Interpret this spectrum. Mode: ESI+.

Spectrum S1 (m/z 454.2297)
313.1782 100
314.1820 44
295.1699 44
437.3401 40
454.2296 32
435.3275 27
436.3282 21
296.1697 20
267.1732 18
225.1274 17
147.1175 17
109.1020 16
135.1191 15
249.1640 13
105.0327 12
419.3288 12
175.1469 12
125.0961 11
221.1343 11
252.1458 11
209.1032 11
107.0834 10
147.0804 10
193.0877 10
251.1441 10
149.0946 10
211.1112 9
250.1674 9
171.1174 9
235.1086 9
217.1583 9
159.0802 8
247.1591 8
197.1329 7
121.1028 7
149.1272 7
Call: Best ion formula, uncertain: C27H33O6+. The selected precursor is its M+1 isotope peak. RT = 5.3 min

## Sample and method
Source given for the study: eudicotyledons
Instrument: Maxis II q-TOF
Preparation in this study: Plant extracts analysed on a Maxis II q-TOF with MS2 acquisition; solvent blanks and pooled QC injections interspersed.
Data set: Various plant parts
Repository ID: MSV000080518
